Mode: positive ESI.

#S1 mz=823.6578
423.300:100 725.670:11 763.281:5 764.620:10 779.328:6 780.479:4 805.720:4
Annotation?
Best ion formula, uncertain: C54H88NaO4+. This ion alone may not settle the call. Observed at 1730 s.

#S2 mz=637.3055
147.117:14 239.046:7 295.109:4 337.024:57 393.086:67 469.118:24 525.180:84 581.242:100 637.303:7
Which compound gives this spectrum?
Best ion formula, uncertain: C33H51O8P2+. Observed at 1733 s.
Candidates for C33H50O8P2 [M+H]+, with the chance of each: CC(C)(C)c1ccc(OP2(=O)OCC3(CO2)COP(=O)(Oc2ccc(C(C)(C)C)cc2C(C)(C)C)OC3)c(C(C)(C)C)c1, p=0.28; none of these, p=0.72
Assigned peaks: 147.117 = C11H15+; 239.046 = C11H12O4P+; 295.109 = C15H20O4P+; 337.024 = C11H15O8P2+; 393.086 = C15H23O8P2+; 469.118 = C21H27O8P2+; 525.180 = C25H35O8P2+; 581.242 = C29H43O8P2+; 637.303 = C33H51O8P2+ (precursor)

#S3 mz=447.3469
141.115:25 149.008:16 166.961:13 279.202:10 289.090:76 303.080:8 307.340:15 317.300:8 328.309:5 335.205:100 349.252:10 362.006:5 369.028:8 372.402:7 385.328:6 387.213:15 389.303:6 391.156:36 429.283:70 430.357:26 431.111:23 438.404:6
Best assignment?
Best ion formula, uncertain: C28H47O4+. Some main peaks are unassigned, so the spectrum may be mixed. Observed at 1736 s.

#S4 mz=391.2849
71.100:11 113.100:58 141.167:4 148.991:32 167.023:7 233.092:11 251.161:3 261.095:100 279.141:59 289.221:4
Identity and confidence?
Best ion formula, uncertain: C24H39O4+. This scan alone may not settle the call. Some main peaks are unassigned, so the spectrum may be mixed. Observed at 1737 s.

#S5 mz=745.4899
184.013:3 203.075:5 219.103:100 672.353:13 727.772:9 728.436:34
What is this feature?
[M+NH4]+ of C44H61N3O6; a weak lead is CC(C)(C)c1cc(O)ccc1Cn1c(=O)n(Cc2cc(C(C)(C)C)c(O)c(C(C)(C)C)c2)c(=O)n(Cc2cc(C(C)(C)C)c(O)c(C(C)(C)C)c2)c1=O or something close to it. This ion alone may not settle the call. Observed at 1738 s.
Assigned peaks: 219.103 = C16H13N+•

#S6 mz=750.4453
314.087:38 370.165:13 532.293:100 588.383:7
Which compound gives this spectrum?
Ion C44H61N3NaO6+, likely [M+Na]+ of C44H61N3O6; structure open. This scan alone may not settle the call. Observed at 1740 s.
Candidates for C44H61N3O6 [M+Na]+, with the chance of each: CC(C)(C)c1cc(Cn2c(=O)n(Cc3cc(C(C)(C)C)c(O)c(C(C)(C)C)c3)c(=O)n(Cc3cc(C(C)(C)C)c(O)c(C(C)(C)C)c3)c2=O)ccc1O, p=0.17; none of these, p=0.83
Assigned peaks: 314.087 = C14H15N2NaO5+•; 370.165 = C21H24NO5+; 532.293 = C33H39N3NaO2+

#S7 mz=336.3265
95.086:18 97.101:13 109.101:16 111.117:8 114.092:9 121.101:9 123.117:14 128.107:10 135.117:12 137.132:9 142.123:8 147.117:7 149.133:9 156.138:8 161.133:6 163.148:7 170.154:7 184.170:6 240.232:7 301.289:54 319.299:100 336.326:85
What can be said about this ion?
The ion is C22H42NO+. Observed at 1750 s.
Assigned peaks: 95.086 = C7H11+; 97.101 = C7H13+; 109.101 = C8H13+; 111.117 = C8H15+; 114.092 = C6H12NO+; 121.101 = C9H13+; 123.117 = C9H15+; 128.107 = C7H14NO+; 135.117 = C10H15+; 137.132 = C10H17+; 142.123 = C8H16NO+; 147.117 = C11H15+; 149.133 = C11H17+; 156.138 = C9H18NO+; 161.133 = C12H17+; 163.148 = C12H19+; 170.154 = C10H20NO+; 184.170 = C11H22NO+; 240.232 = C15H30NO+; 301.289 = C22H37+; 319.299 = C22H39O+; 336.326 = C22H42NO+ (precursor)

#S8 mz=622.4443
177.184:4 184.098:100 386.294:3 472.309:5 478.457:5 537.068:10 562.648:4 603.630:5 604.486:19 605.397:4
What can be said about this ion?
Best ion formula, uncertain: C32H65NO8P+. This scan alone may not settle the call. Observed at 1754 s.

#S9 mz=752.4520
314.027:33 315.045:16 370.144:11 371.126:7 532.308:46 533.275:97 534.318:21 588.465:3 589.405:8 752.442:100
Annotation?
Best ion formula, uncertain: C44H61N3NaO6+. The selected precursor is its M+2 isotope peak. Observed at 1755 s.

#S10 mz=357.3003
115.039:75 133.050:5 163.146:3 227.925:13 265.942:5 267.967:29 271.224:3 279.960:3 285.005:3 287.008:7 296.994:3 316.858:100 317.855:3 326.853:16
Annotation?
Best ion formula, uncertain: C21H41O4+. Some main peaks are unassigned, so the spectrum may be mixed. Observed at 1757 s.

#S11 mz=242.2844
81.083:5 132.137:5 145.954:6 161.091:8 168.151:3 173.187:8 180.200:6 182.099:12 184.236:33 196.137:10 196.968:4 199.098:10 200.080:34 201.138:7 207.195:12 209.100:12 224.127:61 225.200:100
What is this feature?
Best ion formula, uncertain: C16H36N+. Observed at 1766 s.

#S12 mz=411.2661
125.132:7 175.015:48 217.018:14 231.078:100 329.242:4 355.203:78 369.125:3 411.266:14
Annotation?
Best ion formula, uncertain: C23H40O4P+. Observed at 1768 s.
Candidates for C23H39O4P [M+H]+, with the chance of each: CCCCOP(=O)(OCCCC)Oc1ccc(C2CCC(CCC)CC2)cc1 (in silico), p=0.16; none of these, p=0.84
Assigned peaks: 125.132 = C9H17+; 175.015 = C6H8O4P+; 231.078 = C10H16O4P+; 355.203 = C19H32O4P+; 411.266 = C23H40O4P+ (precursor)

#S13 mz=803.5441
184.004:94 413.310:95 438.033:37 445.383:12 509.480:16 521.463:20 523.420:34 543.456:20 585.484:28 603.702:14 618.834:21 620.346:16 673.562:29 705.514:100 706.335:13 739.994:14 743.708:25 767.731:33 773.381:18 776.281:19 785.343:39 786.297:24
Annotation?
Best ion formula, uncertain: C48H76NaO8+. This scan alone may not settle the call. Observed at 1778 s.

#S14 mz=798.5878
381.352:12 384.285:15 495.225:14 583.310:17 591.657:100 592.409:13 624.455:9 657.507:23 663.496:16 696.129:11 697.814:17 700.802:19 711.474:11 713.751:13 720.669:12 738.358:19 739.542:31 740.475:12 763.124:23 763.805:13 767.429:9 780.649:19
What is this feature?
Best ion formula, uncertain: C48H80NO8+. This ion alone may not settle the call. Observed at 1783 s.

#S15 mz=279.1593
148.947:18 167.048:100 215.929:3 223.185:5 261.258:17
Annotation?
Best ion formula, uncertain: C16H23O4+. This scan alone may not settle the call. Some main peaks are unassigned, so the spectrum may be mixed. Observed at 1784 s.

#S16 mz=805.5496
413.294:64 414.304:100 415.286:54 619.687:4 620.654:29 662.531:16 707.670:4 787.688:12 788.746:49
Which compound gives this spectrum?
Best ion formula, uncertain: C45H78N2O8P+. This scan alone may not settle the call. Observed at 1785 s.

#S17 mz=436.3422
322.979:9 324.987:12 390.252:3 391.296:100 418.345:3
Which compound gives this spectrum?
Best ion formula, uncertain: C26H46NO4+. This scan alone may not settle the call. Some main peaks are unassigned, so the spectrum may be mixed. Observed at 1786 s.

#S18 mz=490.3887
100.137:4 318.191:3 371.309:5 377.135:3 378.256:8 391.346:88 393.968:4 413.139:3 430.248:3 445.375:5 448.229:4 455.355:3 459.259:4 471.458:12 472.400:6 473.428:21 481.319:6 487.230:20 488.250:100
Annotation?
Best ion formula, uncertain: C30H52NO4+. This scan alone may not settle the call. Observed at 1788 s.

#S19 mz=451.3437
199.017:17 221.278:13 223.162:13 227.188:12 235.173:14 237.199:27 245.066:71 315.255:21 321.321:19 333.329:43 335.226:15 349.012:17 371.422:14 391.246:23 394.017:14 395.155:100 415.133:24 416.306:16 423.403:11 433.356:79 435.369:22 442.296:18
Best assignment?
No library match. No formula scored well. Mass differences fit H2O + NH3 to 416.306. Observed at 1789 s.

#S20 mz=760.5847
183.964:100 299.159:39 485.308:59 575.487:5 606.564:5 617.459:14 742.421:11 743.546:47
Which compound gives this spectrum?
The ion is C42H83NO8P+. This scan alone may not settle the call. Observed at 1794 s.

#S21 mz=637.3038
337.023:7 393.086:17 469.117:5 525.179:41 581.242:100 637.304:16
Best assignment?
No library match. Ranked ion formulas (unconfirmed): C27H50NaO15+ (score 0.68, explains 100%). The first would be C27H50O15 as [M+Na]+. If C27H50NaO15+: fragments: 581.242 C23H42NaO15+, 525.179 C19H34NaO15+, 469.117 C15H26NaO15+, 393.086 C11H21O15+, 337.023 C7H13O15+. Mass differences fit C4H8 to 581.242. Observed at 1800 s.

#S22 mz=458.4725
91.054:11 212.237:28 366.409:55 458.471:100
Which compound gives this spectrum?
[M]+ of C32H60N; probably benzyl-didodecyl-methylazanium, CCCCCCCCCCCC[N+](C)(CCCCCCCCCCCC)Cc1ccccc1 or a near isomer. Class: Benzene and substituted derivatives. Observed at 1802 s.
Candidates for C32H60N [M]+, with the chance of each: benzyl-didodecyl-methylazanium, CCCCCCCCCCCC[N+](C)(CCCCCCCCCCCC)Cc1ccccc1, p=0.76; none of these, p=0.24
Assigned peaks: 91.054 = C7H7+; 212.237 = C14H30N+; 366.409 = C25H52N+; 458.471 = C32H60N+ (precursor)

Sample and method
Sample origin: Homo sapiens
Acquired on: LTQ Orbitrap Velos
This injection: material: cultured lung cells, lipid extract; time: 12 h; strain: Calu-3; method: lipidomics LC-MS/MS, positive mode, C18 column, LTQ Orbitrap Velos; extract: MPLEx chloroform/methanol, organic phase (lipids); treatment: mock infection
Data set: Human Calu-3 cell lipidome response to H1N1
Keywords: omics, lipidomics, H7N9
